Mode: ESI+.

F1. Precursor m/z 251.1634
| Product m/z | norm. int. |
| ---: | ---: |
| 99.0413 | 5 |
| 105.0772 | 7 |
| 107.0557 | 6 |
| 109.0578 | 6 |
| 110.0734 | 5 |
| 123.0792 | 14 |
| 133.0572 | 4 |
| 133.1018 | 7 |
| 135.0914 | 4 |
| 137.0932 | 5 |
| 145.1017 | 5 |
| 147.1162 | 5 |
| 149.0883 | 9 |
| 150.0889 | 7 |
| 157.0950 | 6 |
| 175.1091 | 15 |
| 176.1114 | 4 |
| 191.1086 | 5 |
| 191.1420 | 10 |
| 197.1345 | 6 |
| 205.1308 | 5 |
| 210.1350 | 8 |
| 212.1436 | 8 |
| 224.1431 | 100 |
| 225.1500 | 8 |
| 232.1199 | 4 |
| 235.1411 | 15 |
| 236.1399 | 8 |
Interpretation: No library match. No formula scored well. Small ions: 145.1017 C11H13+, 133.1018 C10H13+. Retention 3.3 min.

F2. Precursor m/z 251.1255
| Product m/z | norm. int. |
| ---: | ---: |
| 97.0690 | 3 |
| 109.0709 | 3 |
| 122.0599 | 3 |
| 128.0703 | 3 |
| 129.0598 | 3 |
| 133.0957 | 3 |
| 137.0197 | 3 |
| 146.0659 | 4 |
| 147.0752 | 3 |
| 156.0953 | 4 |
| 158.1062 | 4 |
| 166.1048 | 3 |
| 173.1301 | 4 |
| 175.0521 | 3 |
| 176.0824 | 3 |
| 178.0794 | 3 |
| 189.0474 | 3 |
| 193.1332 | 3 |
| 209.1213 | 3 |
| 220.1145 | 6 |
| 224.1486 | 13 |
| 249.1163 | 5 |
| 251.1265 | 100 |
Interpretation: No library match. No formula scored well. Small ions: 133.0957 C5H13N2O2+. Retention 2.6 min.

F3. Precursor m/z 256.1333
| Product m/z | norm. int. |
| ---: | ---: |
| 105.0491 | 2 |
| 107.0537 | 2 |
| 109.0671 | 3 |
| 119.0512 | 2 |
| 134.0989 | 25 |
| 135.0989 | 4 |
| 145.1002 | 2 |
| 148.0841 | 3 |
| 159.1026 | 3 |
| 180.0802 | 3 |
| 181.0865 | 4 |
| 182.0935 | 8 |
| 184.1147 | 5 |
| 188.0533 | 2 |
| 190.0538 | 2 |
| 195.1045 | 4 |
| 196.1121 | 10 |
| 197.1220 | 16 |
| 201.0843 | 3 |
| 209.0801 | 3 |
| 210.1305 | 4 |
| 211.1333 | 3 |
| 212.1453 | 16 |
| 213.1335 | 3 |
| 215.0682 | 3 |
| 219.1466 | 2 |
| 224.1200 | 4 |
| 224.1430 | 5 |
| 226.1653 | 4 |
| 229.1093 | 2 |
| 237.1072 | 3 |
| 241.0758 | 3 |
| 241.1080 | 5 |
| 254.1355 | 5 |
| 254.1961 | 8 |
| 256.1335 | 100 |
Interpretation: Ion formula probably C16H18NO2+. Retention 2.6 min.

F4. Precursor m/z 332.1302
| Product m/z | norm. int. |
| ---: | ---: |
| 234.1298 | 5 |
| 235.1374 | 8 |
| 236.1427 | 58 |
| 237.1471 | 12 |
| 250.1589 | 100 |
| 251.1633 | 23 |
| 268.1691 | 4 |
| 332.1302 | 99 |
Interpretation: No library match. Formula candidates: C18H22NO3S+ (score 0.63, explains 84%). Top candidate: [M+H]+ of C18H21NO3S. If C18H22NO3S+: fragment formulas: 268.1691 C18H22NO+, 250.1589 C18H20N+, 236.1427 C17H18N+, 234.1298 C14H20NS+. Retention 2.7 min.

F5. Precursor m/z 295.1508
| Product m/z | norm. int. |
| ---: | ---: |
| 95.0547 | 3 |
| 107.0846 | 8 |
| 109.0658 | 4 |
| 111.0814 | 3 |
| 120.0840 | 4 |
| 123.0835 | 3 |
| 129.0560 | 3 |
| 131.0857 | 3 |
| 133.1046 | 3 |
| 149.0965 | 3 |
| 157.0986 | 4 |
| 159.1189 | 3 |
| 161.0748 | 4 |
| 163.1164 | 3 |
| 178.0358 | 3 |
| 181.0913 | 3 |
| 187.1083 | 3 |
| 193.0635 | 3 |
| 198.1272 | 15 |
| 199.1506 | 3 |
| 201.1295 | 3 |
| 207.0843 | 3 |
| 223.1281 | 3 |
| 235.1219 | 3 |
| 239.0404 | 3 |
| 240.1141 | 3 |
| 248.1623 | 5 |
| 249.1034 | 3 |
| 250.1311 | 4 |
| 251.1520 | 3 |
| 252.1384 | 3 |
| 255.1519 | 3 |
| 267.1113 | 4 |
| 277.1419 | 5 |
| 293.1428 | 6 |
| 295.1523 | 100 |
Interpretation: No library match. No formula scored well. Losses from the precursor: H2O to 277.1419, CH3NO to 250.1311. Small ions: 131.0857 C10H11+, 111.0814 C7H11O+, 109.0658 C7H9O+. Retention 3.1 min.

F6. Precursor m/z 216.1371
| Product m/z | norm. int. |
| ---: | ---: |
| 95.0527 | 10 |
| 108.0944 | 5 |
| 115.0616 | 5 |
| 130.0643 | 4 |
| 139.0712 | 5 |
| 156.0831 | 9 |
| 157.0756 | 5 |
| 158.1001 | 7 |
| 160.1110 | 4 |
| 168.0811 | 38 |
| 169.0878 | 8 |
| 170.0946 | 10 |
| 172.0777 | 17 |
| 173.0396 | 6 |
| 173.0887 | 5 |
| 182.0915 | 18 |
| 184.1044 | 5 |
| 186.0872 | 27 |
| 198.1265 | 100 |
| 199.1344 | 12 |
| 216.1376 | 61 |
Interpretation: C14H18NO+; most likely C14H17NO as [M+H]+. No structure assigned. Confidence 0.72. Retention 2.3 min.
Assigned peaks: 130.0643 C9H8N+; 160.1110 C11H14N+; 168.0811 C12H10N+; 170.0946 C12H12N+; 198.1265 C14H16N+; 216.1376 precursor

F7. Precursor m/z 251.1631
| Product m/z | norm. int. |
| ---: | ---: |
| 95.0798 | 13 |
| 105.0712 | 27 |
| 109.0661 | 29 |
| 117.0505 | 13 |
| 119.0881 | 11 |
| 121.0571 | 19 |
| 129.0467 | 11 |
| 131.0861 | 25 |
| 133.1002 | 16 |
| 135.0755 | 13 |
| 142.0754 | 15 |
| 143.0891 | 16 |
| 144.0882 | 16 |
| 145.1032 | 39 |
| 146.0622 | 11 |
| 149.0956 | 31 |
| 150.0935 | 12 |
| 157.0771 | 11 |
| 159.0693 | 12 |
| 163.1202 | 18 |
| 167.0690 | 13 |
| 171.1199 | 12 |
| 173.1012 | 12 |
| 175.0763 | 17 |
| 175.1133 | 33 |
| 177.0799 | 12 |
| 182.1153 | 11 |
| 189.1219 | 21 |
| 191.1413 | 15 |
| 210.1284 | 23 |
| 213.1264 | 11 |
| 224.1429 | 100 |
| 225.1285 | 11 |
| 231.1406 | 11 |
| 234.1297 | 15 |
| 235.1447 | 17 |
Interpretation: Ion formula probably C15H23O3+. Much of the strong signal is not assigned to this ion. Retention 3.1 min.

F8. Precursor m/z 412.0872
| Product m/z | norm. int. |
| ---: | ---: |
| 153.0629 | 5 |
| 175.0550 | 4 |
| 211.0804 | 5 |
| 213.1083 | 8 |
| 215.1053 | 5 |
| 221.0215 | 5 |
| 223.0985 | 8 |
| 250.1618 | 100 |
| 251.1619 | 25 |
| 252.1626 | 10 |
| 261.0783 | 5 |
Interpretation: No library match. Formula candidates: C16H21F2KN3O3S+ (score 0.15, explains 100%). Retention 2.0 min.

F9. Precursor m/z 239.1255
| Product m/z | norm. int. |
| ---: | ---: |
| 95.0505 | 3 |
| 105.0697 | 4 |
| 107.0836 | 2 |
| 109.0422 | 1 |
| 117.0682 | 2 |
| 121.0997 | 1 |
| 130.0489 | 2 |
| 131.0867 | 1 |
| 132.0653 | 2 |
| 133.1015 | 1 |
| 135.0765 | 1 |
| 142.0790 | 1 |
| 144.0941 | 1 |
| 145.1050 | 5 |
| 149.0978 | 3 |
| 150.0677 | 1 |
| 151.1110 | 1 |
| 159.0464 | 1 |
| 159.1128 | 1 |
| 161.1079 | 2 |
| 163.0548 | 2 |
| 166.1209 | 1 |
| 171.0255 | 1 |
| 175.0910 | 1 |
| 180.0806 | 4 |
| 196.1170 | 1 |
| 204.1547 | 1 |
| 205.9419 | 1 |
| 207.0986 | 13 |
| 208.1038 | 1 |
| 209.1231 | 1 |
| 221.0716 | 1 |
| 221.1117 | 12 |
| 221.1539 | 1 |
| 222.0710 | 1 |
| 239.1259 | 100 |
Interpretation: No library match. No formula scored well. Losses from the precursor: CH4O to 207.0986, C5H8O4 to 107.0836. Small ions: 132.0653 C5H10NO3+, 105.0697 C8H9+. Retention 2.8 min.

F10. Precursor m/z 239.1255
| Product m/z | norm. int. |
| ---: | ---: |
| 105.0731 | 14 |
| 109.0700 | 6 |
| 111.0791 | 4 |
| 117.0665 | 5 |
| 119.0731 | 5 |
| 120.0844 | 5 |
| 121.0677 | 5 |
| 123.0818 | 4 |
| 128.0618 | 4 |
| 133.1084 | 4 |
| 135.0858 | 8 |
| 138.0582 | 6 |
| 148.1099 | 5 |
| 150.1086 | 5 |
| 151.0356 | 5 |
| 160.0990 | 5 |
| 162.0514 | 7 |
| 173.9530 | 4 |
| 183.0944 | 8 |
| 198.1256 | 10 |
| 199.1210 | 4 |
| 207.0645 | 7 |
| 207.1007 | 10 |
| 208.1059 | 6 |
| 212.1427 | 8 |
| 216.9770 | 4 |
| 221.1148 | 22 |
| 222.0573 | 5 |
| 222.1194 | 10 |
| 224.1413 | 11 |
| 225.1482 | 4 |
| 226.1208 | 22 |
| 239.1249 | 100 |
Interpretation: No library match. No formula scored well. Losses from the precursor: H2O to 221.1148, CH4O to 207.1007. Retention 2.8 min.

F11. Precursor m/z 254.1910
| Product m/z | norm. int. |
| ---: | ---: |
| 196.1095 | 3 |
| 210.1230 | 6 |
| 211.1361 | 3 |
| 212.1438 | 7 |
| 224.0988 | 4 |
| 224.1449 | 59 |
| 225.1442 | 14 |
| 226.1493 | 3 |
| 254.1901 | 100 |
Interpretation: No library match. Formula candidates: C18H24N+ (score 0.76, explains 41%). Top candidate: [M+H]+ of C18H23N. If C18H24N+: peaks explained: 224.1449 C16H18N+, 212.1438 C15H18N+. Losses from the precursor: C3H6 to 212.1438. Retention 3.3 min.

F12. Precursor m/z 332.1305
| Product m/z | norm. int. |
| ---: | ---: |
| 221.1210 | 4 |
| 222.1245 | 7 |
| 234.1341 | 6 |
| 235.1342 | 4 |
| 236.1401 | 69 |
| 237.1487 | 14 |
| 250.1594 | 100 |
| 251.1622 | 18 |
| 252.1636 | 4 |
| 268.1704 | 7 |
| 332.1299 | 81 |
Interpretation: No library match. Formula candidates: C18H22NO3S+ (score 0.62, explains 73%). Top candidate: [M+H]+ of C18H21NO3S. If C18H22NO3S+: peaks explained: 268.1704 C18H22NO+, 250.1594 C18H20N+, 235.1342 C14H19O3+. Retention 2.3 min.

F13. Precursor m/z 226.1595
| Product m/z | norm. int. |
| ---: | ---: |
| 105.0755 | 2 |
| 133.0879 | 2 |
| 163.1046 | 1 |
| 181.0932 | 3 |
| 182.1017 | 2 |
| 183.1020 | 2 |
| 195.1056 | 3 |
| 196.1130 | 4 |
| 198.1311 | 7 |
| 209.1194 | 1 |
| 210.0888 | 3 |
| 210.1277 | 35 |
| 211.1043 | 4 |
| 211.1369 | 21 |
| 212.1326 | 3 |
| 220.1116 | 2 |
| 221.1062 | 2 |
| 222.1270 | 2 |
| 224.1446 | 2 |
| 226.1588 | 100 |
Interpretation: Composition C16H20N+; not identified further. This scan alone may not settle the call. Confidence 0.97. Retention 3.2 min.
Assigned peaks: 196.1130 C14H14N+; 210.1277 C15H16N+; 226.1588 precursor

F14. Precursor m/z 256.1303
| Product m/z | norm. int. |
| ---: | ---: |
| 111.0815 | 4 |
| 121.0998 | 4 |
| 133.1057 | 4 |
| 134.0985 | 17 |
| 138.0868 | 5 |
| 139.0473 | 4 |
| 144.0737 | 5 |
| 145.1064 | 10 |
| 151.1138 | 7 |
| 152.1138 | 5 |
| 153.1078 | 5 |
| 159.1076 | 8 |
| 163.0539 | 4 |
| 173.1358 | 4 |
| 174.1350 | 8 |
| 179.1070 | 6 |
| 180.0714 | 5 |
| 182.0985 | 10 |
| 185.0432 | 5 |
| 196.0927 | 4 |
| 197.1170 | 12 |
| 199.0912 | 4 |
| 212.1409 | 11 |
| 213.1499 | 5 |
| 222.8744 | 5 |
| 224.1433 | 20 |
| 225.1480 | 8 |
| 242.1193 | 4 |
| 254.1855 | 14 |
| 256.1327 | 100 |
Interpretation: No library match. No formula scored well. Losses from the precursor: CO2 to 212.1409. Small ions: 111.0815 C7H11O+. Retention 2.5 min.

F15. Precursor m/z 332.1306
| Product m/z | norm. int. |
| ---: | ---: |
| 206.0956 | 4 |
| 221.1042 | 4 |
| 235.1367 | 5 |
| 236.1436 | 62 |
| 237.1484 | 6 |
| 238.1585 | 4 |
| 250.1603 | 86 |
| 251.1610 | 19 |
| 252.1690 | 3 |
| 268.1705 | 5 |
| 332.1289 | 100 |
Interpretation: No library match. Formula candidates: C18H22NO3S+ (score 0.54, explains 73%). Top candidate: [M+H]+ of C18H21NO3S. If C18H22NO3S+: main product ions: 268.1705 C18H22NO+, 250.1603 C18H20N+, 238.1585 C17H20N+, 236.1436 C17H18N+, 206.0956 C15H12N+. Retention 2.3 min.

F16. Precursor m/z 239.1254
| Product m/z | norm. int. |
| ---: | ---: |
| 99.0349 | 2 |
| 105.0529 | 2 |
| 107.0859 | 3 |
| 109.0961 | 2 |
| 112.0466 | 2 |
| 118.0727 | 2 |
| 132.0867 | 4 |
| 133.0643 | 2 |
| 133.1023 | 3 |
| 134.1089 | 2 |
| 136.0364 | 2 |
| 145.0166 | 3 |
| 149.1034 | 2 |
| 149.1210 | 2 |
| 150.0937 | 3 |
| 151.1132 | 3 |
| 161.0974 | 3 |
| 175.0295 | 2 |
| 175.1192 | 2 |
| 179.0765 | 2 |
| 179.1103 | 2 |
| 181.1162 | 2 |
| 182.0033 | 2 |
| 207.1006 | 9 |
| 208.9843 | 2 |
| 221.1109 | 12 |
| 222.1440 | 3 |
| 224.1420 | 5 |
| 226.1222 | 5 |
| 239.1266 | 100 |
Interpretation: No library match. No formula scored well. Losses from the precursor: CH4O to 207.1006. Retention 2.8 min.

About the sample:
Source given for the study: animalia
Instrument: maXis
Preparation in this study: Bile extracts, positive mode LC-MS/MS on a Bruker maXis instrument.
Material: bile
Method: positive mode LC-MS/MS, maXis
Dataset: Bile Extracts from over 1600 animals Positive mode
Tags: Bile Acids, Animals, Bile Salts
MassIVE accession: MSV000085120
